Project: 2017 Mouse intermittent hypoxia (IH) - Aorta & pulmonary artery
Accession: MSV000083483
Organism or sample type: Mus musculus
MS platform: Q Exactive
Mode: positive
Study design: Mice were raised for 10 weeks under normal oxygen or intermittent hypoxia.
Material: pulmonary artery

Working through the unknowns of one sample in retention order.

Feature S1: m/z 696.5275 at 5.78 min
310.2825:22 309.2791:100[C20H37O2+] 148.9977:7 133.0865:12[C6H13O3+] 121.1015:4 109.1015:5[C8H13+] 97.1014:5[C7H13+] 95.0857:8[C7H11+] 89.0598:19[C4H9O2+] 83.0857:6[C6H11+] 81.0701:8[C6H9+] 69.0702:7[C5H9+] 67.0546:4 57.0704:3
Interpretation: [M+NH4]+ of C36H70O11; a weak lead is CCCCCCCCC=CCCCCCCCC(=O)OCCOCCOCCOCCOCCOCCOCCOCCOCCO or something close to it.
Structure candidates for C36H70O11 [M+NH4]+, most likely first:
0.64 CCCCCCCCC=CCCCCCCCC(=O)OCCOCCOCCOCCOCCOCCOCCOCCOCCO
0.36 not listed

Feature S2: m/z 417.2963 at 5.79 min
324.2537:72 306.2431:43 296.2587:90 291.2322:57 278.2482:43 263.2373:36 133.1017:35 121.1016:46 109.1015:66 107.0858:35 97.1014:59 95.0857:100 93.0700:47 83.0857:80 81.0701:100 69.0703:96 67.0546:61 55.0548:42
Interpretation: Tentative formulas, best first: C21H41N2O6+ (score 0.73, explains 100%). If right, neutral C21H40N2O6, [M+H]+. Assuming C21H41N2O6+: fragments: 324.2537 C19H34NO3+, 306.2431 C19H32NO2+, 296.2587 C18H34NO2+, 291.2322 C19H31O2+, 278.2482 C18H32NO+, 263.2373 C18H31O+, 133.1017 C10H13+, 121.1016 C9H13+, 109.1015 C8H13+, 107.0858 C8H11+, 97.1014 C7H13+, 95.0857 C7H11+, 93.0700 C7H9+, 83.0857 C6H11+, 81.0701 C6H9+, 69.0703 C5H9+, 67.0546 C5H7+, 55.0548 C4H7+. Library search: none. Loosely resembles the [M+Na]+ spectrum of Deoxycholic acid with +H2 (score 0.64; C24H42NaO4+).

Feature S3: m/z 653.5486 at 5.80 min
324.2537:71[C19H34NO3+] 310.2826:46 309.2790:52[C20H37O2+] 306.2430:46[C19H32NO2+] 296.2587:75[C18H34NO2+] 291.2321:68[C19H31O2+] 278.2481:36[C18H32NO+] 263.2372:38[C18H31O+] 121.1016:39[C9H13+] 109.1015:58[C8H13+] 97.1014:55[C7H13+] 95.0857:96[C7H11+] 93.0700:42[C7H9+] 83.0857:69[C6H11+] 81.0701:100[C6H9+] 69.0702:83[C5H9+] 67.0546:56[C5H7+] 55.0548:42[C4H7+]
Interpretation: Ion formula probably C38H73N2O6+. This spectrum alone may not be enough to confirm it.
